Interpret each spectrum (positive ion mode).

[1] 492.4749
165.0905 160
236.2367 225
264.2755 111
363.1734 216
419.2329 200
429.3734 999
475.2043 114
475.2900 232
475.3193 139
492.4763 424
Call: Tentative composition C32H62NO2+. Another ion of the same compound would help confirm this. Much of the strong signal is not assigned to this ion. Eluted at 6.1 min.

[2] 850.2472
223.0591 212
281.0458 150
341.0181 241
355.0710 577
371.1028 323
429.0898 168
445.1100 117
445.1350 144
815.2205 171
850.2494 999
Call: Reads as siloxane background ion. A better scan would help confirm this. (p = 0.93). Eluted at 6.1 min.

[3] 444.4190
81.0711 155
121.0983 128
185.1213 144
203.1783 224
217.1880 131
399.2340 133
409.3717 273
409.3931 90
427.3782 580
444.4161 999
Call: Candidate ion formulas, none certain: C30H54NO+, score 0.64. The first would be C30H53NO as [M+H]+. Assuming C30H54NO+: fragments: 203.1783 C15H23+, 81.0711 C6H9+. Eluted at 6.1 min.

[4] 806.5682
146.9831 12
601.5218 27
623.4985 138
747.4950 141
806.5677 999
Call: Tentative composition C46H81NO8P+. Class: Glycerophospholipids. (p = 0.81). Eluted at 6.2 min.
Peak assignments: 146.9831 C4H4O4P+; 601.5218 C39H69O4+; 747.4950 C43H72O8P+; 806.5677 precursor

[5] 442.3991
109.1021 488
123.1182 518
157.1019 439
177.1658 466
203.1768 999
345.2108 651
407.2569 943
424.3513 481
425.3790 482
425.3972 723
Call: Fragments with one fitting formula: 157.1019 C12H13+, 123.1182 C9H15+, 109.1021 C8H13+. Eluted at 6.3 min.

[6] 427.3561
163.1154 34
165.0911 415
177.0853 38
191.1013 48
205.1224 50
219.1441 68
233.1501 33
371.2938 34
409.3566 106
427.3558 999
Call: C29H47O2+; most likely C29H46O2 as [M+H]+. No structure assigned. (p = 0.80). Eluted at 6.3 min.
Candidates for C29H46O2 [M+H]+, with the chance of each: CC(C)=CCCC(C)=CCCC(C)CCCC1(C)CCc2c(C)c(O)c(C)c(C)c2O1: 0.36; Cc1c(C)c2c(c(C)c1O)CCC(C)(CCCC(C)CC=CC(C)C=CCC(C)C)O2: 0.12; C=CC(C(C)CCC=C(C)CCCC(C)C)C1(C)CCc2c(C)c(O)c(C)c(C)c2O1: 0.09; other: 0.43
Peak assignments: 165.0911 C10H13O2+; 205.1224 C13H17O2+; 371.2938 C25H39O2+; 427.3558 precursor

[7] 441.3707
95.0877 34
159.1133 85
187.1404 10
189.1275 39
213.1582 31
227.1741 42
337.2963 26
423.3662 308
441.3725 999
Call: Tentative composition C30H49O2+. (p = 0.81). Eluted at 6.3 min.
Candidates for C30H48O2 [M+H]+, with the chance of each: kansenone, CC(C)=CCCC(C)C1CCC2(C)C3=C(CCC12C)C1(C)CCC(O)C(C)(C)C1CC3=O: 0.17; C=C(CCC(C)C1CCC2(C)C3=C(CCC12C)C1(C)C(=O)CC(O)C(C)C1CC3)C(C)C: 0.04; C=C(CCC(C)C1CCC2(C=O)C3=C(CCC12C)C1(C)CCC(O)C(C)C1CC3)C(C)C: 0.04; other: 0.75
Peak assignments: 189.1275 C13H17O+; 423.3662 C30H47O+; 441.3725 precursor

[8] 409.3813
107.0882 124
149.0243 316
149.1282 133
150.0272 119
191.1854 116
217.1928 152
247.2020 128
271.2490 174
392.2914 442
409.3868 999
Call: No confident match or formula. Eluted at 6.4 min.

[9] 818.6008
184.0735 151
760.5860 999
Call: Tentative composition C48H85NO7P+. A better scan would help confirm this. Much of the strong signal is not assigned to this ion. Eluted at 6.5 min.

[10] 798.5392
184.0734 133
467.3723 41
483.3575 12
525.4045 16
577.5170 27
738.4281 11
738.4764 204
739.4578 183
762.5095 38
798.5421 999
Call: Tentative composition C42H82KNO8P+. Another ion of the same compound would help confirm this. Eluted at 6.5 min.

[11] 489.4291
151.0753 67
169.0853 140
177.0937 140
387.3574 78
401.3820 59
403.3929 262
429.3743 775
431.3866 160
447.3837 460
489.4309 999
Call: Mass differences fit C3H6 to 447.3837. Candidate ion formulas, none certain: C32H57O3+, score 0.77. The first would be C32H56O3 as [M+H]+. Assuming C32H57O3+: main product ions: 447.3837 C29H51O3+, 431.3866 C29H51O2+, 429.3743 C29H49O2+, 403.3929 C28H51O+, 401.3820 C28H49O+, 169.0853 C9H13O3+, 151.0753 C9H11O2+. Eluted at 6.6 min.

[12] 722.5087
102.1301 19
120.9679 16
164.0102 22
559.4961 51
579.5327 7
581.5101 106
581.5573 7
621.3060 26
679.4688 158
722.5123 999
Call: Tentatively the lipid PE O-34:3 (C39H74NO7P, [M+Na]+). Eluted at 6.6 min.

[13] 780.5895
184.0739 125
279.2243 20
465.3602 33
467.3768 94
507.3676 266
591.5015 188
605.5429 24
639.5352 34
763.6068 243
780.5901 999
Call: Tentative composition C45H83NO7P+. Eluted at 6.7 min.

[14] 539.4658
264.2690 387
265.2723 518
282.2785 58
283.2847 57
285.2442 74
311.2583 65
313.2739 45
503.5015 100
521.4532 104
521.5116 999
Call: Tentative composition C33H63O5+. Much of the strong signal is not assigned to this ion. Eluted at 6.7 min.

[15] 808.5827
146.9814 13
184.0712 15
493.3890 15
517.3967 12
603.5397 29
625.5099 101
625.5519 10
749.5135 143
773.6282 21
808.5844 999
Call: Tentative composition C44H84NNaO8P+. (p = 0.64). Eluted at 6.7 min.
Peak assignments: 146.9814 C2H5NaO4P+; 517.3967 C27H59NaO5P+; 603.5397 C39H71O4+; 749.5135 C41H75NaO8P+; 808.5844 precursor

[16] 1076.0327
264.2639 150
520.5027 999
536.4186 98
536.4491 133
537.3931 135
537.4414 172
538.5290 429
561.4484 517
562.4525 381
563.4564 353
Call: Ion formula C68H135N2O6+; adduct and structure open. A better scan would help confirm this. Much of the strong signal is not assigned to this ion. Eluted at 6.8 min.

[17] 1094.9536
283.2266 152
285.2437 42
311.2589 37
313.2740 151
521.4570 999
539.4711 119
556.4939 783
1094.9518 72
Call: Ion formula C66H128NO10+; adduct and structure open. Another ion of the same compound would help confirm this. Much of the strong signal is not assigned to this ion. Eluted at 6.8 min.

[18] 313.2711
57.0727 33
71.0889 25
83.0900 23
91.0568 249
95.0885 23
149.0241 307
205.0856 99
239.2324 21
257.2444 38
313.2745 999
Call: Tentative composition C19H37O3+. Possibly formed in the source. Eluted at 6.8 min.

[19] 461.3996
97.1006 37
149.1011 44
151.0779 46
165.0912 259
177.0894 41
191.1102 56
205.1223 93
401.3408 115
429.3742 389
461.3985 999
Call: C30H53O3+; most likely C30H52O3 as [M+H]+. No structure assigned. Class: Prenol lipids. (p = 0.90). Eluted at 6.8 min.
Candidates for C30H52O3 [M+H]+, with the chance of each: COC1Cc2c(C)c(O)c(C)c(C)c2OC1(C)CCCC(C)CCCC(C)CCCC(C)C: 0.25; COCc1c(C)c(C)c(O)c2c1OC(C)(CCCC(C)CCCC(C)CCCC(C)C)CC2: 0.09; COC12OC(C)(CCCC(C)CCCC(C)CCCC(C)C)CCC1=C(C)C(=O)C(C)=C2C: 0.06; other: 0.60
Peak assignments: 97.1006 C7H13+; 165.0912 C10H13O2+; 205.1223 C13H17O2+; 401.3408 C27H45O2+; 429.3742 C29H49O2+; 461.3985 precursor

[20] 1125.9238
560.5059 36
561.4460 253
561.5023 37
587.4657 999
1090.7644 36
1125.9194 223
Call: Tentative composition C70H125O10+. Another ion of the same compound would help confirm this. Much of the strong signal is not assigned to this ion. Eluted at 6.9 min.

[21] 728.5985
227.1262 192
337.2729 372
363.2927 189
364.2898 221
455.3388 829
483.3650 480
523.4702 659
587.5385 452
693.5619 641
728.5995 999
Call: Tentative composition C42H82NO8+. A better scan would help confirm this. (p = 0.79). Eluted at 6.9 min.
Peak assignments: 337.2729 C21H37O3+; 455.3388 C26H47O6+; 483.3650 C28H51O6+; 523.4702 C33H63O4+; 587.5385 C39H71O3+; 693.5619 C42H77O7+; 728.5995 precursor

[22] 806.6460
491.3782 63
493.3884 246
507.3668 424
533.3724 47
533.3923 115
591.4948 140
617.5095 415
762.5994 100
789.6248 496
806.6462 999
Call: Tentative composition C48H88NO8+. (p = 0.85). Eluted at 6.9 min.
Peak assignments: 491.3782 C30H51O5+; 493.3884 C30H53O5+; 507.3668 C30H51O6+; 591.4948 C37H67O5+; 789.6248 C48H85O8+; 806.6462 precursor

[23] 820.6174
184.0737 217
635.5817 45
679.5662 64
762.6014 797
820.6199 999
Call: Tentative composition C48H87NO7P+. A better scan would help confirm this. Eluted at 6.9 min.

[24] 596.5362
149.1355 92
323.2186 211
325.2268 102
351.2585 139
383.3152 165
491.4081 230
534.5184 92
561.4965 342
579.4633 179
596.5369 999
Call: Ion formula C40H70NO2+; adduct and structure open. A better scan would help confirm this. Eluted at 6.9 min.

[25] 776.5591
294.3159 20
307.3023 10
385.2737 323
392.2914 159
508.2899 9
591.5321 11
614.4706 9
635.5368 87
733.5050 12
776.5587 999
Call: Tentatively the lipid PE O-40:7 (C45H78NO7P, [M+H]+). (p = 0.51). Eluted at 7.1 min.
Peak assignments: 294.3159 C20H40N+; 392.2914 C20H43NO4P+; 776.5587 precursor

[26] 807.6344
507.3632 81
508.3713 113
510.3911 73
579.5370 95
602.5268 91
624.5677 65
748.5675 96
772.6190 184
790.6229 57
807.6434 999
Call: Lipid SM 40:2;O2 (C45H89N2O6P, [M+Na]+); chains and positions are not fixed. A better scan would help confirm this. (p = 0.90). Eluted at 7.2 min.
Peak assignments: 510.3911 C26H57NO6P+; 748.5675 C42H80NNaO6P+; 807.6434 precursor

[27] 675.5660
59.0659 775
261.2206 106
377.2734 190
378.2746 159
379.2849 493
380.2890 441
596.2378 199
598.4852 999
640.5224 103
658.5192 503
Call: Tentative composition C41H75N2O5+. Another ion of the same compound would help confirm this. Eluted at 7.2 min.

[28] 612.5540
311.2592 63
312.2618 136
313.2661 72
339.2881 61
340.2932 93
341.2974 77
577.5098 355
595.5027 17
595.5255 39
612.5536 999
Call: Ion formula C37H74NO5+; adduct and structure open. Eluted at 7.3 min.

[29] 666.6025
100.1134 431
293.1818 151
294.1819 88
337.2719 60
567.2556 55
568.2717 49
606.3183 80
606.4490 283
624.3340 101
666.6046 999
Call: Tentative composition C41H80NO5+. Eluted at 7.3 min.

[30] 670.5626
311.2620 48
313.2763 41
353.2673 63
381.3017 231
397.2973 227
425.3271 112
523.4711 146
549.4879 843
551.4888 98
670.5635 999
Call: Tentative composition C39H76NO7+. Eluted at 7.3 min.
Peak assignments: 313.2763 C19H37O3+; 353.2673 C21H37O4+; 381.3017 C23H41O4+; 397.2973 C23H41O5+; 425.3271 C25H45O5+; 523.4711 C33H63O4+; 549.4879 C35H65O4+; 670.5635 precursor

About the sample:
Organism: Homo sapiens
Sample: dose: 1 uM; time: 7 days; material: white adipose tissue; method: positive ion mode
Study: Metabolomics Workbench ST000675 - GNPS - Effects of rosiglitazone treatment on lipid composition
